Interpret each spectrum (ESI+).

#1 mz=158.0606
158.060(100%) [C10H8NO+ (precursor)]
140.107(3%)
140.082(2%)
135.032(1%)
130.066(53%) [C9H8N+ loss of CO]
116.986(3%)
113.060(1%)
112.076(3%)
103.079(1%)
98.976(3%)
98.097(3%)
98.061(2%)
89.019(1%)
88.076(1%)
86.061(1%)
76.040(2%)
70.066(5%)
64.884(1%)
Interpretation: Best ion formula, uncertain: C10H8NO+. Retention 3.4 min.
Ranked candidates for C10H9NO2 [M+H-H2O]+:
- Indole-3-acetic acid, O=C(O)Cc1c[nH]c2ccccc12 (0.22)
- none of these (0.78)

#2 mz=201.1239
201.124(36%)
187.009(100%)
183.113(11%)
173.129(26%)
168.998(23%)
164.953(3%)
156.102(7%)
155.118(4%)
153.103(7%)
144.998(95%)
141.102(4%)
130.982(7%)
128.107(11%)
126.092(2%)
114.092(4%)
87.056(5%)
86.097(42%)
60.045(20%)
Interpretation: Best ion formula, uncertain: C9H17N2O3+. May be an in-source fragment. Much of the strong signal is not assigned to this ion. Retention 3.5 min.

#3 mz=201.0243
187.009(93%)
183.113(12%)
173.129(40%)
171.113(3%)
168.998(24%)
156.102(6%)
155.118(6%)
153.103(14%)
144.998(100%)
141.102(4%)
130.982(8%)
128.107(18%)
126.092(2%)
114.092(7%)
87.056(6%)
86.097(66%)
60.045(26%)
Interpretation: Mass differences fit CH4O to 168.998. Retention 3.4 min.

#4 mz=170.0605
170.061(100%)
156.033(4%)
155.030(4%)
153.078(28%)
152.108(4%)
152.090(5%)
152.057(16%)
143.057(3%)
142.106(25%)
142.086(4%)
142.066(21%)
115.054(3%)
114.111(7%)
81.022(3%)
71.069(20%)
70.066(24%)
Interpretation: Best ion formula, uncertain: C11H8NO+. Retention 3.4 min.

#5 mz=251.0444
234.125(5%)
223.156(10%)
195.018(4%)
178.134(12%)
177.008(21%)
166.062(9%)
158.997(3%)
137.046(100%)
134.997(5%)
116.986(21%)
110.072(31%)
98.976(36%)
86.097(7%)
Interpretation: By mass alone: 137.046 C5H5N4O+, 110.072 C5H8N3+, 86.097 C5H12N+. Retention 3.5 min.

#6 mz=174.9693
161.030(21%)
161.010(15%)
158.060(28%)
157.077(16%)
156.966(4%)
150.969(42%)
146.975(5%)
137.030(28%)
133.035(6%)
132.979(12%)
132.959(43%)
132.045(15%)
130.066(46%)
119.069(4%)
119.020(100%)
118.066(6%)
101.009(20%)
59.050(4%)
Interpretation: Reads as inorganic or metal-containing ion. This scan alone may not settle the call. Retention 3.5 min.

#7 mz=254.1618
254.162(100%) [C11H20N5O2+ (precursor)]
237.135(5%) [C11H17N4O2+ loss of NH3]
195.113(87%) [C10H15N2O2+ loss of CH5N3]
194.129(16%) [C10H16N3O+ loss of CH4N2O]
167.118(5%) [C9H15N2O+ loss of C2H5N3O]
125.071(3%)
70.066(4%) [C4H8N+ loss of C7H12N4O2]
Interpretation: [M+H]+ of C11H19N5O2; a weak lead is Verpacamide A, NC(N)=NCCCC1NC(=O)C2CCCN2C1=O or something close to it. Retention 3.5 min.
Ranked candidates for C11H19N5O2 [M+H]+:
- Verpacamide A, NC(N)=NCCCC1NC(=O)C2CCCN2C1=O (0.60)
- none of these (0.40)

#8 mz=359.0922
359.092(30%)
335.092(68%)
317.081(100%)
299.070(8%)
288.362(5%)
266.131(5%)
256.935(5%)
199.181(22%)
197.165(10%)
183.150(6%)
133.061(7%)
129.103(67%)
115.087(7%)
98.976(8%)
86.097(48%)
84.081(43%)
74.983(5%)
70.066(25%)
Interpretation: Candidate ion formulas, none certain: C14H19N2O7S+ 0.13. Mass differences fit C2H2O to 317.081. By mass alone: 129.103 C6H13N2O+, 115.087 C5H11N2O+, 84.081 C5H10N+. Retention 3.4 min.

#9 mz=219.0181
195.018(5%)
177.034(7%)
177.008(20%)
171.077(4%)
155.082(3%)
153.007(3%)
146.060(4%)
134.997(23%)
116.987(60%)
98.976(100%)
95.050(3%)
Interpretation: Candidate ion formulas, none certain: C4H13O6P2+ 0.16. Mass differences fit C2H2O to 177.008. Retention 3.4 min.

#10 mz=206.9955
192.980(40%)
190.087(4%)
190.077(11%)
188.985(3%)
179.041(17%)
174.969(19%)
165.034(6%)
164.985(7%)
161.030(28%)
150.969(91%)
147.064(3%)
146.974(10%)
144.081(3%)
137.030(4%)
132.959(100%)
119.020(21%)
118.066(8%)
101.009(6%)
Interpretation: Mass differences fit CH4O to 174.969, C2H4O2 to 146.974. Retention 3.5 min.

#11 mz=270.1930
270.193(100%) [C12H24N5O2+ (precursor)]
253.167(13%) [C12H21N4O2+ loss of NH3]
211.145(80%) [C11H19N2O2+ loss of CH5N3]
183.150(15%) [C10H19N2O+ loss of C2H5N3O]
98.061(3%)
70.066(3%)
Interpretation: [M+H]+ of C12H23N5O2; a weak lead is cyclo(L-Leu-Arg), CC(C)CC1NC(=O)C(CCCNC(=N)N)NC1=O or something close to it. Likely class: Carboxylic acids and derivatives. Retention 3.4 min.
Ranked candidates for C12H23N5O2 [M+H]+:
- cyclo(L-Leu-Arg), CC(C)CC1NC(=O)C(CCCNC(=N)N)NC1=O (0.42)
- CCC(C)C1NC(=O)C(CCCNC(=N)N)NC1=O (in silico) (0.07)
- none of these (0.51)

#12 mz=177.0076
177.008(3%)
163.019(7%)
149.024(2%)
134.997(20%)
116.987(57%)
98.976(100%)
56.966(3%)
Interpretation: Reads as calcium adduct ion (CaC4H9O5+). Retention 3.4 min.

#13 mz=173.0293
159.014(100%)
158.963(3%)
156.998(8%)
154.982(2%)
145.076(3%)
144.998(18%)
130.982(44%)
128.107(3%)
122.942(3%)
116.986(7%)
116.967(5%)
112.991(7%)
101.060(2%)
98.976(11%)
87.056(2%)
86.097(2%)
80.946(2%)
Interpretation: Reads as magnesium adduct ion (MgC4H6N4ONa+). Retention 3.4 min.

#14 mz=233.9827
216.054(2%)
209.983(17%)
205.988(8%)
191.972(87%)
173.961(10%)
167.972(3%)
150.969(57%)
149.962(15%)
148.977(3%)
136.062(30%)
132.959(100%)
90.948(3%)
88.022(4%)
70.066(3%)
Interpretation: Reads as inorganic or metal-containing ion. Retention 3.5 min.

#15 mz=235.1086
218.082(11%) [C12H12NO3+ loss of NH3]
207.124(22%)
207.113(46%) [C11H15N2O2+ loss of CO]
179.107(15%) [C11H15O2+ loss of CN2O]
166.061(23%)
162.103(24%)
162.092(18%) [C10H12NO+ loss of C2H3NO2]
161.030(14%)
138.066(12%)
136.076(79%) [C8H10NO+ loss of C4H5NO2]
132.959(13%)
129.066(21%) [C5H9N2O2+ loss of C7H6O]
120.081(79%) [C8H10N+ loss of C4H5NO3]
119.019(13%)
110.072(100%)
107.050(67%) [C7H7O+ loss of C5H8N2O2]
70.066(38%) [C4H8N+ loss of C8H7NO3]
60.045(16%) [C2H6NO+ loss of C10H9NO2]
Interpretation: C12H15N2O3+; most likely C12H14N2O3 as [M+H]+. No structure assigned. Retention 3.5 min.
Ranked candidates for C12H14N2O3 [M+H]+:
- cyclo(L-Tyr-Ala), CC1NC(=O)C(Cc2ccc(O)cc2)NC1=O (0.42)
- CYCLO(-PHE-SER), O=C1NC(Cc2ccccc2)C(=O)NC1CO (0.03)
- none of these (0.55)

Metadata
Source: Pseudomonas vranovensis
Mass spectrometer: Q Exactive
Study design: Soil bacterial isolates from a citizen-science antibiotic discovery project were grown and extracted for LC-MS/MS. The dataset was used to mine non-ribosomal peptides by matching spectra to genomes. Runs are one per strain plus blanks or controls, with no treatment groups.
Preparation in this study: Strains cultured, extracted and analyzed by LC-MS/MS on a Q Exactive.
This injection: strain: T-26
Study: Tiny Earth JGI strains Batch 1
Accession: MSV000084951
